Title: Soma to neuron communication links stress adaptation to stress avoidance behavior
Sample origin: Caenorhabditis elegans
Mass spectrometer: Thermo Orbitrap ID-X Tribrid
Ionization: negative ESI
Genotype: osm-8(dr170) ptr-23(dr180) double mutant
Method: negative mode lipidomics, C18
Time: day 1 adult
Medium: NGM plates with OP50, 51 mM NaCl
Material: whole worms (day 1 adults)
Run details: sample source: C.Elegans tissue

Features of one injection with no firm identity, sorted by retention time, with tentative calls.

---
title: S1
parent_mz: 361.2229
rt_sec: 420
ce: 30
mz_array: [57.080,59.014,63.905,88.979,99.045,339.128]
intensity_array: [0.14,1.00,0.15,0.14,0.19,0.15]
annotation: [null,"C2H3O2-",null,null,"C5H7O2-",null]
ID: Ion formula probably C18H33O7-. The spectrum may be mixed.

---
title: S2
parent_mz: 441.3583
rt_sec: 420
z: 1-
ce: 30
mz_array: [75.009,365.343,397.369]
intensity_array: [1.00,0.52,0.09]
annotation: ["C2H3O3-","C24H45O2-","C25H49O3-"]
ID: Ion formula probably C26H49O5-. A better scan would help confirm this.

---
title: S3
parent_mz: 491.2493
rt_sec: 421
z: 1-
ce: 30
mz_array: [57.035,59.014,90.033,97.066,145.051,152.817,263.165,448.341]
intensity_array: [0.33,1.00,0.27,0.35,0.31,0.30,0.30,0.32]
annotation: ["C3H5O-","C2H3O2-",null,"C6H9O-","C6H9O4-",null,"C16H23O3-",null]
ID: Ion formula probably C23H39O11-. This ion alone may not settle the call. The spectrum may be mixed.

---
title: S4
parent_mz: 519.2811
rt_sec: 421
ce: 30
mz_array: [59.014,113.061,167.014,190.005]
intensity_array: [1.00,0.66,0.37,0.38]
annotation: ["C2H3O2-","C6H9O2-",null,null]
ID: Ion formula probably C25H43O11-. A better scan would help confirm this. The spectrum may be mixed.

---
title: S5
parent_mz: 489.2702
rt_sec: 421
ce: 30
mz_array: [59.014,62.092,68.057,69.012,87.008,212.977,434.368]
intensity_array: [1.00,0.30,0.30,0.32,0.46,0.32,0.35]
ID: Ion formula probably C24H41O10-. This ion alone may not settle the call. Some main peaks are unassigned, so the spectrum may be mixed. The spectrum may be mixed.

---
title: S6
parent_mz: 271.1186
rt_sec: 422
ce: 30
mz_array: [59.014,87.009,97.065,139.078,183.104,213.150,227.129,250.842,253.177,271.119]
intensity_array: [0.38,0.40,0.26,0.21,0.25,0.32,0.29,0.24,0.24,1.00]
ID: Ion formula probably C13H19O6-. A better scan would help confirm this. The spectrum may be mixed.

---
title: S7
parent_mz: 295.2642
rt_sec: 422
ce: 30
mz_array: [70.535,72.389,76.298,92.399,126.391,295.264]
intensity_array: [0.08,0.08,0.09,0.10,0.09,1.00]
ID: Ion formula probably C19H35O2-. A better scan would help confirm this.

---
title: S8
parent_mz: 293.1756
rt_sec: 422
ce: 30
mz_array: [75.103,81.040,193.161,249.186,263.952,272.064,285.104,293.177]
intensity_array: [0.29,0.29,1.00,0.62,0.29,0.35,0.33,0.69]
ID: Ion formula probably C17H25O4-.

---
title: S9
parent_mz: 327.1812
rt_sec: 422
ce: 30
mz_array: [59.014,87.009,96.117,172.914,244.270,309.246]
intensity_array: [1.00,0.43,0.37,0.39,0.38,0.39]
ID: Ion formula probably C17H27O6-. A better scan would help confirm this. The spectrum may be mixed.

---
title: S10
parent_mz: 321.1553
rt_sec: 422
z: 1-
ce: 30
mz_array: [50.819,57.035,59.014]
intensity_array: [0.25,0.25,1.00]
annotation: [null,"C3H5O-","C2H3O2-"]
ID: Composition C14H25O8-; not identified further. A better scan would help confirm this.

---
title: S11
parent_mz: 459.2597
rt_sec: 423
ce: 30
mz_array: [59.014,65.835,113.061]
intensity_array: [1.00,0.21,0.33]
annotation: ["C2H3O2-",null,"C6H9O2-"]
ID: Ion formula probably C23H39O9-. The spectrum may be mixed.

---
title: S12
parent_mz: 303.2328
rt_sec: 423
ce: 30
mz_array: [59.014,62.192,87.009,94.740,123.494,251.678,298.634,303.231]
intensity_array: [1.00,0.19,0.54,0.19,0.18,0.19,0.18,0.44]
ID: Ion formula probably C20H31O2-. A better scan would help confirm this. Some main peaks are unassigned, so the spectrum may be mixed. The spectrum may be mixed.

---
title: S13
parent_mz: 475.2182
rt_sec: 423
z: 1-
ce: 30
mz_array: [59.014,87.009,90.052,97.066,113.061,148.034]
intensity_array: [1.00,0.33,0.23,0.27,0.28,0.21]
annotation: ["C2H3O2-","C3H3O3-",null,"C6H9O-","C6H9O2-",null]
ID: Ion formula probably C22H35O11-. A better scan would help confirm this. The spectrum may be mixed.

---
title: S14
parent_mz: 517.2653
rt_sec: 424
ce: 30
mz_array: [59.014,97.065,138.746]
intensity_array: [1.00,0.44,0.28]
annotation: ["C2H3O2-","C6H9O-",null]
ID: Ion formula probably C25H41O11-. This ion alone may not settle the call. The spectrum may be mixed.

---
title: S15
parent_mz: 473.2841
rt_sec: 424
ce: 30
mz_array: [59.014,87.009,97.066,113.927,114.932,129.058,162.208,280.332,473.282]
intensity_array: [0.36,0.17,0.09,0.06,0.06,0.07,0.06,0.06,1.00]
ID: Ranked ion formulas (unconfirmed): C27H41N2O3S- (62% of fragment height). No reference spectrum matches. The spectrum may be mixed.
